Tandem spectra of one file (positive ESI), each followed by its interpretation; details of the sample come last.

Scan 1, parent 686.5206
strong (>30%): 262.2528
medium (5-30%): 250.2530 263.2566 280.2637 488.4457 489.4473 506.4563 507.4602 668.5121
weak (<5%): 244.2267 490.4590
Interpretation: Tentatively the lipid HexCer 32:2;O3 (C38H71NO9, [M+H]+). Retention 564 s.
Assigned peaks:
m/z 244.2267 C14H30NO2+
m/z 250.2530 C17H32N+
m/z 262.2528 C18H32N+
m/z 280.2637 C18H34NO+
m/z 488.4457 C32H58NO2+
m/z 506.4563 C32H60NO3+
m/z 668.5121 C38H70NO8+ (H2O lost)

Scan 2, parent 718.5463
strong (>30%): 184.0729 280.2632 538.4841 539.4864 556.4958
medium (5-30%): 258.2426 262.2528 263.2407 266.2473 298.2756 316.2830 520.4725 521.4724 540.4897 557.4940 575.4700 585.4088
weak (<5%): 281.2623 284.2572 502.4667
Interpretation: Neutral losses: C6H10O5 to 556.4958, C6H12O6 to 538.4841. Formula: undetermined. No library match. Retention 564 s.

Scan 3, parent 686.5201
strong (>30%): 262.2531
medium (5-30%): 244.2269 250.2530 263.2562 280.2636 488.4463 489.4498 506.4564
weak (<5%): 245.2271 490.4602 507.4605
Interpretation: Tentatively the lipid HexCer 32:2;O3 (C38H71NO9, [M+H]+). Retention 567 s.
Assigned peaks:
m/z 244.2269 C14H30NO2+
m/z 245.2271 C18H29+
m/z 250.2530 C17H32N+
m/z 262.2531 C18H32N+
m/z 280.2636 C18H34NO+
m/z 488.4463 C32H58NO2+
m/z 506.4564 C32H60NO3+

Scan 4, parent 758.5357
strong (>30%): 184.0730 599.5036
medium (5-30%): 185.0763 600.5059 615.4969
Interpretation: Tentative composition C41H77NO9P+. Retention 571 s.
Assigned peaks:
m/z 184.0730 C5H15NO4P+
m/z 599.5036 C39H67O4+
m/z 615.4969 C39H67O5+

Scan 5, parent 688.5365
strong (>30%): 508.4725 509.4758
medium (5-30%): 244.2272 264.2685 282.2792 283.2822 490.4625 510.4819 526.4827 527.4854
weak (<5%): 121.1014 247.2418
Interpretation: Tentatively the lipid HexCer 32:1;O3 (C38H73NO9, [M+H]+). Retention 573 s.
Assigned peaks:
m/z 121.1014 C9H13+
m/z 244.2272 C14H30NO2+
m/z 247.2418 C18H31+
m/z 264.2685 C18H34N+
m/z 282.2792 C18H36NO+
m/z 490.4625 C32H60NO2+
m/z 508.4725 C32H62NO3+
m/z 526.4827 C32H64NO4+

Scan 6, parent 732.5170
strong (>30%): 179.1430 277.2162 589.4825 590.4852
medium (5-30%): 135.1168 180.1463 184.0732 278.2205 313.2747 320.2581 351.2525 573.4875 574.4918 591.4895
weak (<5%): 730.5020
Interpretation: By mass alone: 135.1168 C10H15+. Tentative formulas, best first: C41H70N3O8+, score 0.08. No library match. Retention 574 s.

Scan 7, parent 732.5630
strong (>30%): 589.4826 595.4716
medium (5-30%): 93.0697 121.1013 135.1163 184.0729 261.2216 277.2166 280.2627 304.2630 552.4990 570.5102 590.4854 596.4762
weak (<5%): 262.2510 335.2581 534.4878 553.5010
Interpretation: The ion is C40H78NO10+. Retention 582 s.

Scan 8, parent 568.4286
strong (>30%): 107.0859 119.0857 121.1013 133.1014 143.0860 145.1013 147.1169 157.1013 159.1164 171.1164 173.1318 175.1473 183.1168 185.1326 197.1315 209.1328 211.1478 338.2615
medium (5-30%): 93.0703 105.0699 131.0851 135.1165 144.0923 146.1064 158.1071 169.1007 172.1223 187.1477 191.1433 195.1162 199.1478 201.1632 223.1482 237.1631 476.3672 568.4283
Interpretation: By mass alone: 171.1164 C13H15+, 169.1007 C13H13+, 159.1164 C12H15+, 157.1013 C12H13+, 147.1169 C11H15+, 145.1013 C11H13+, 143.0860 C11H11+, 135.1165 C10H15+, 133.1014 C10H13+, 131.0851 C10H11+, 121.1013 C9H13+, 119.0857 C9H11+, 107.0859 C8H11+, 105.0699 C8H9+, 93.0703 C7H9+. Formula: undetermined. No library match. Retention 583 s.

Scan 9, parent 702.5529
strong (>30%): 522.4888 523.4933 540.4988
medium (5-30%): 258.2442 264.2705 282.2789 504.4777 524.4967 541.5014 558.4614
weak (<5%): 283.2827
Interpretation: Tentatively the lipid HexCer 33:1;O3 (C39H75NO9, [M+H]+). Retention 590 s.
Assigned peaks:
m/z 258.2442 C15H32NO2+
m/z 264.2705 C18H34N+
m/z 282.2789 C18H36NO+
m/z 504.4777 C33H62NO2+
m/z 522.4888 C33H64NO3+
m/z 540.4988 C33H66NO4+

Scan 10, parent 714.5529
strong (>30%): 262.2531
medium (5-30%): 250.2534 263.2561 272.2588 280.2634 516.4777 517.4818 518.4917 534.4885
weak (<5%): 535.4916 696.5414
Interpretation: Tentatively the lipid HexCer 34:2;O3 (C40H75NO9, [M+H]+). Retention 599 s.
Assigned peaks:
m/z 250.2534 C17H32N+
m/z 262.2531 C18H32N+
m/z 272.2588 C16H34NO2+
m/z 280.2634 C18H34NO+
m/z 516.4777 C34H62NO2+
m/z 518.4917 C34H64NO2+
m/z 534.4885 C34H64NO3+
m/z 696.5414 C40H74NO8+ (H2O lost)

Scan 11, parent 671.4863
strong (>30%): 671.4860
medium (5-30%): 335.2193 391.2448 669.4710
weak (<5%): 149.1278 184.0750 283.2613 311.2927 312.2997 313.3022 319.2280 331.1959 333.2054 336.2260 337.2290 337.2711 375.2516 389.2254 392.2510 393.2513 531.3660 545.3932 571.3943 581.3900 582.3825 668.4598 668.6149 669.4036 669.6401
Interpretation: Tentative composition C39H68NaO7+. Retention 603 s.
Assigned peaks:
m/z 319.2280 C20H31O3+
m/z 335.2193 C18H32NaO4+
m/z 337.2711 C19H38NaO3+
m/z 375.2516 C21H36NaO4+
m/z 391.2448 C21H36NaO5+
m/z 531.3660 C30H52NaO6+
m/z 671.4860 C39H68NaO7+ (precursor)

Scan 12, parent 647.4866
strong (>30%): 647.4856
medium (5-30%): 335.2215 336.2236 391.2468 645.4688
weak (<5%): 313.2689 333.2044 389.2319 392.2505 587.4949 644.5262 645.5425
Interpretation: C37H68NaO7+; most likely C37H68O7 as [M+Na]+. No structure assigned. Retention 606 s.
Assigned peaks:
m/z 333.2044 C18H30NaO4+
m/z 389.2319 C21H34NaO5+
m/z 391.2468 C21H36NaO5+
m/z 647.4856 C37H68NaO7+ (precursor)

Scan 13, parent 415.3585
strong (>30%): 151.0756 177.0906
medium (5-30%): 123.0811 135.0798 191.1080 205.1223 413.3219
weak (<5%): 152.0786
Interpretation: Tentative composition C28H47O2+. Class: Prenol lipids. Retention 617 s.
Assigned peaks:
m/z 123.0811 C8H11O+
m/z 135.0798 C9H11O+
m/z 151.0756 C9H11O2+
m/z 177.0906 C11H13O2+
m/z 191.1080 C12H15O2+
m/z 205.1223 C13H17O2+
Ranked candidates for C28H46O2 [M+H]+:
CC(C)=CCCC(C)CCCC(C)CCCC1(C)CCc2cc(O)c(C)c(C)c2O1 (0.28)
CC(C)=CCCC(C)CCCC(C)CCCC1(C)CCc2c(C)c(O)cc(C)c2O1 (0.13)
something else (0.59)

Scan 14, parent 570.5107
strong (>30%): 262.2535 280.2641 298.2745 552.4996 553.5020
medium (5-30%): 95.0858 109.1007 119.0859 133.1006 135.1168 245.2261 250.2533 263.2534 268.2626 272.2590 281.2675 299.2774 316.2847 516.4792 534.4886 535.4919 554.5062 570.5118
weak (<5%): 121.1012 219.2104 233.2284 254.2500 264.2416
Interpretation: C34H68NO5+; most likely C34H67NO5 as [M+H]+. No structure assigned. Retention 619 s.
Assigned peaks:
m/z 95.0858 C7H11+
m/z 109.1007 C8H13+
m/z 119.0859 C9H11+
m/z 121.1012 C9H13+
m/z 133.1006 C10H13+
m/z 135.1168 C10H15+
m/z 219.2104 C16H27+
m/z 245.2261 C18H29+
m/z 250.2533 C17H32N+
m/z 262.2535 C18H32N+
m/z 272.2590 C16H34NO2+
m/z 280.2641 C18H34NO+
m/z 298.2745 C18H36NO2+
m/z 316.2847 C18H38NO3+
m/z 516.4792 C34H62NO2+ (3 H2O lost)
m/z 534.4886 C34H64NO3+ (2 H2O lost)
m/z 552.4996 C34H66NO4+ (H2O lost)
m/z 570.5118 C34H68NO5+ (precursor)

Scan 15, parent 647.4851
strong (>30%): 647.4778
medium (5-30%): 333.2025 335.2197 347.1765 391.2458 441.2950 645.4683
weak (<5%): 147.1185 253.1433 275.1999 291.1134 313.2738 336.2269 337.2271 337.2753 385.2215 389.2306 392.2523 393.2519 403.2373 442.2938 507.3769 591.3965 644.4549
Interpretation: Tentative formulas, best first: C34H67N2O9+, score 0.18. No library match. Retention 624 s.

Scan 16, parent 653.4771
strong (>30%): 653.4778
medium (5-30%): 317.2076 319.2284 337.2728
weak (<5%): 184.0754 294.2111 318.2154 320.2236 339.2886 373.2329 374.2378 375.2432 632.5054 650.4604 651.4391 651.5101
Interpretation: Tentative composition C39H66NaO6+. This scan alone may not settle the call. Retention 631 s.

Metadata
Source given for the study: food metagenome
Acquired on: maXis
Extract: ethanol
Method: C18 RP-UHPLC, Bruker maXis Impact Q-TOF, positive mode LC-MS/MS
Material: food and beverage
Title: Global Foodomics dataset 3500
Tags: food
Accession: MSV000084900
